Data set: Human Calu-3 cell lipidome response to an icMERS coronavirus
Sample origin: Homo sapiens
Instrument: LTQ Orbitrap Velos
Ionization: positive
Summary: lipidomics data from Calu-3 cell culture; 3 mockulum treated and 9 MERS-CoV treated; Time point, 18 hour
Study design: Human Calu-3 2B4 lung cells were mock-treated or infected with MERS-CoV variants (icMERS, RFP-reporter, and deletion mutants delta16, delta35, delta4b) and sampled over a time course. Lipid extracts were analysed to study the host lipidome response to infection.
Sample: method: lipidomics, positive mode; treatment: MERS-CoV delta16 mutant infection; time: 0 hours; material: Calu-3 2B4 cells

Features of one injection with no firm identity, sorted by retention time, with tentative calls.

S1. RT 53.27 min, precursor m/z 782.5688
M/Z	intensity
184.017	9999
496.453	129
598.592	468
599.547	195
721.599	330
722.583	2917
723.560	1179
Tentative composition C44H81NO8P+.

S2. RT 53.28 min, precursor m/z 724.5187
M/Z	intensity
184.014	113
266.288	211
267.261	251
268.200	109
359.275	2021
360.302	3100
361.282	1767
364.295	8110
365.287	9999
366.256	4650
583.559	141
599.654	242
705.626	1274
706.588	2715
Tentative composition C41H73NO7P+. What was isolated is the M+2 isotope of that ion.

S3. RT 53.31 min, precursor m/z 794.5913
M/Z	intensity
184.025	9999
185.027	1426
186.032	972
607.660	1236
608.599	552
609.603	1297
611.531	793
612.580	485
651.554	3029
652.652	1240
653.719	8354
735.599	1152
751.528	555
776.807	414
Tentative composition C42H85NO10P+. A better scan would help confirm this.
Peak formulas, by exact mass: 651.554 C40H75O6+; 608.599 C39H78NO3+; 184.025 C7H6NO5+

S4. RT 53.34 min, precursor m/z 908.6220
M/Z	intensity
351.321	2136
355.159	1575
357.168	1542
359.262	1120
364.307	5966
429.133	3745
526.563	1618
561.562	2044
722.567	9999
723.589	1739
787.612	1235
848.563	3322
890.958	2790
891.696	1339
Tentative composition C47H91NO13P+.
Peak formulas, by exact mass: 848.563 C44H83NO12P+; 723.589 C40H84O8P+; 722.567 C39H81NO8P+; 561.562 C38H73O2+; 364.307 C19H42NO5+; 359.262 C26H33N+•; 357.168 C14H30O8P+; 355.159 C14H27O10+

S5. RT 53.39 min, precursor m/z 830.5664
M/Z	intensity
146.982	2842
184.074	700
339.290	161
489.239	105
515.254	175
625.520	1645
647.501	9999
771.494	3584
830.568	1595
C46H82NNaO8P+; most likely C46H82NO8P as [M+Na]+. No structure assigned.
Peak formulas, by exact mass: 830.568 C46H82NNaO8P+ precursor; 771.494 C43H73NaO8P+; 146.982 C2H5NaO4P+

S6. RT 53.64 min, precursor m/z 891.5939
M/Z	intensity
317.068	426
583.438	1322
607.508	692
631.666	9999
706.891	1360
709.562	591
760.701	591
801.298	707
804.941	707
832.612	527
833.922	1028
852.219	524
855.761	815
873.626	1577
Tentative composition C47H88O13P+. This ion alone may not settle the call. Some main peaks are unassigned, so the spectrum may be mixed.

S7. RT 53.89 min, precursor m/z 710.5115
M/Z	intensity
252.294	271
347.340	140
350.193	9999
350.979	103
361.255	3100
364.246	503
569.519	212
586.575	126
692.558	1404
Composition C40H73NO7P+; not identified further. A better scan would help confirm this.

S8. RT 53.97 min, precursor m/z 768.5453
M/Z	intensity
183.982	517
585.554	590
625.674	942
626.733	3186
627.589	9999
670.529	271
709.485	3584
Composition C43H77NO8P+; not identified further. What was isolated is the M+2 isotope of that ion.

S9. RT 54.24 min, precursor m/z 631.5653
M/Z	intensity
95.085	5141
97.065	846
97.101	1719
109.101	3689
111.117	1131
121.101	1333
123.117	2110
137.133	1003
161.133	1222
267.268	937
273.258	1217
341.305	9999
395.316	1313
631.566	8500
C41H75O4+; most likely C41H76O5 as [M+H-H2O]+. No structure assigned. Likely class: Glycerolipids.
Peak formulas, by exact mass: 631.566 C41H75O4+ precursor; 395.316 C24H43O4+; 341.305 C21H41O3+; 273.258 C20H33+; 267.268 C18H35O+; 161.133 C12H17+; 137.133 C10H17+; 123.117 C9H15+; 121.101 C9H13+; 111.117 C8H15+; 109.101 C8H13+; 97.101 C7H13+; 97.065 C6H9O+; 95.085 C7H11+

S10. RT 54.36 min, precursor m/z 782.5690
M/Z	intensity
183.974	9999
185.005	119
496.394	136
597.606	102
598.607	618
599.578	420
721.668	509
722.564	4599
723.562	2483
Tentative composition C44H81NO8P+. Some main peaks are unassigned, so the spectrum may be mixed.

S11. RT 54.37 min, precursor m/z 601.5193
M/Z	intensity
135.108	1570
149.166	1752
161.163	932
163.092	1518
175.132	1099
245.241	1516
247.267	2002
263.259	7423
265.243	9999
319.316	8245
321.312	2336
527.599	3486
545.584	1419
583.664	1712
Tentative composition C39H69O4+. A better scan would help confirm this.

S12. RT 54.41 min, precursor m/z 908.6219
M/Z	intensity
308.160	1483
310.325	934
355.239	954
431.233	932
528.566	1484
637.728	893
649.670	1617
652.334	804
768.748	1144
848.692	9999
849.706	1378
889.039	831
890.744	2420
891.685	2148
Tentative composition C47H91NO13P+. A better scan would help confirm this. Some main peaks are unassigned, so the spectrum may be mixed.

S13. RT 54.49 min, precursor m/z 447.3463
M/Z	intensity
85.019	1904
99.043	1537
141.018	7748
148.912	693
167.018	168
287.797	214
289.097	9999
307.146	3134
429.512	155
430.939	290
Tentative composition C28H47O4+. A better scan would help confirm this. Some main peaks are unassigned, so the spectrum may be mixed.

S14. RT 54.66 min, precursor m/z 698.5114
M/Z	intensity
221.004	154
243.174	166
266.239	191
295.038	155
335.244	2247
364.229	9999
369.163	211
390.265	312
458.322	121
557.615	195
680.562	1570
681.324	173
Composition C39H73NO7P+; not identified further. A better scan would help confirm this.

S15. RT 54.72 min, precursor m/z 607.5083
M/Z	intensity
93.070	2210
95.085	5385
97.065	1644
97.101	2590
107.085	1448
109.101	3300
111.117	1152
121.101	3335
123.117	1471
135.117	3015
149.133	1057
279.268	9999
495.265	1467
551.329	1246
Tentative composition C41H67O3+.
Peak formulas, by exact mass: 279.268 C19H35O+; 149.133 C11H17+; 135.117 C10H15+; 123.117 C9H15+; 121.101 C9H13+; 111.117 C8H15+; 109.101 C8H13+; 107.085 C8H11+; 97.101 C7H13+; 97.065 C6H9O+; 95.085 C7H11+; 93.070 C7H9+

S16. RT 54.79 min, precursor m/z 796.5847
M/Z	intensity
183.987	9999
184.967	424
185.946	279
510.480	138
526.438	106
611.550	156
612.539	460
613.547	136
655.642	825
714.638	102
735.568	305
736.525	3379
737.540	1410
Tentative composition C45H83NO8P+. A better scan would help confirm this.

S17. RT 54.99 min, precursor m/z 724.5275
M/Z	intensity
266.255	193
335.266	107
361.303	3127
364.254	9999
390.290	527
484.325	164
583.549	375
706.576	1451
Tentative composition C41H75NO7P+.

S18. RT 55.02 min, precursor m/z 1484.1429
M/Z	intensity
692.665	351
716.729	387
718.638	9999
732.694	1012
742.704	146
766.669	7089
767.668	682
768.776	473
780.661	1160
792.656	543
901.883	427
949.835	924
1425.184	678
Tentative composition C84H161N2O14P2+. This ion alone may not settle the call. Some main peaks are unassigned, so the spectrum may be mixed.

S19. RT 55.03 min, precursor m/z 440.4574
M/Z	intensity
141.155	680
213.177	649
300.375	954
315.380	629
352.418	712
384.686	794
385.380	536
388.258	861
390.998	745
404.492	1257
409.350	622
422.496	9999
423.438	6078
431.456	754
Tentative composition C27H58N3O+. A better scan would help confirm this. Some main peaks are unassigned, so the spectrum may be mixed.

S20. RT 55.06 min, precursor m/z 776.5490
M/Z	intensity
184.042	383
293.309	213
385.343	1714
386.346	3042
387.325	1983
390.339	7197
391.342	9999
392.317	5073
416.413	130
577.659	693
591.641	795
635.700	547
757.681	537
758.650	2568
Tentative composition C45H77NO7P+. What was isolated is the M+2 isotope of that ion.

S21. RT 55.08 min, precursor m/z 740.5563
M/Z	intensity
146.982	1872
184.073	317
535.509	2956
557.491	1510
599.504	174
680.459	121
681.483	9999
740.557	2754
Tentatively the lipid PC O-32:1 (C40H80NO7P, [M+Na]+).
Peak formulas, by exact mass: 740.557 C40H80NNaO7P+ precursor; 681.483 C37H71NaO7P+; 535.509 C35H67O3+; 146.982 C2H5NaO4P+

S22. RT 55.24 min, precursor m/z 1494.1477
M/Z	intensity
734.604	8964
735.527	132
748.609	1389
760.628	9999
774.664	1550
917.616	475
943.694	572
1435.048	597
Tentative composition C80H164N2NaO16P2+. This ion alone may not settle the call. Some main peaks are unassigned, so the spectrum may be mixed.

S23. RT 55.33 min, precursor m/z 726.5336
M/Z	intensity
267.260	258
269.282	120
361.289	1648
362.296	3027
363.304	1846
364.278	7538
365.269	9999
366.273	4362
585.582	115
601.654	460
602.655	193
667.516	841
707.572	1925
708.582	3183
Tentative composition C41H75NO7P+. What was isolated is the M+2 isotope of that ion.

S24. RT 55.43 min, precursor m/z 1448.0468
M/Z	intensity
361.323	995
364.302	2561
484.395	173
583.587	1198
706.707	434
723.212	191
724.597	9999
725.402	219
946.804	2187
Tentative composition C82H149N2O14P2+. This ion alone may not settle the call. Some main peaks are unassigned, so the spectrum may be mixed.

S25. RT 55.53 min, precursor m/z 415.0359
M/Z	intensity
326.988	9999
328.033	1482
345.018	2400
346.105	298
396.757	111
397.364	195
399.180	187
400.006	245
Reads as inorganic or metal-containing ion. A better scan would help confirm this.

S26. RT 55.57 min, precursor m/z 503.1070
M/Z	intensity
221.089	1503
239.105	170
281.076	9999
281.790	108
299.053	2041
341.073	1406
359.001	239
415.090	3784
Reads as siloxane background ion. A better scan would help confirm this.

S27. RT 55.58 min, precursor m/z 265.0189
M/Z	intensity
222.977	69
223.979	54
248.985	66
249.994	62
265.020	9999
Reads as inorganic or metal-containing ion.

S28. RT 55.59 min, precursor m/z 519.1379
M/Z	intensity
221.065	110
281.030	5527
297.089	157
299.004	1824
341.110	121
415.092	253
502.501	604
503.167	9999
Reads as siloxane background ion. A better scan would help confirm this.

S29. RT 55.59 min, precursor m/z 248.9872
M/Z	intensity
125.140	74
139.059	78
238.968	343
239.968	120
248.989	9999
Reads as inorganic or metal-containing ion.
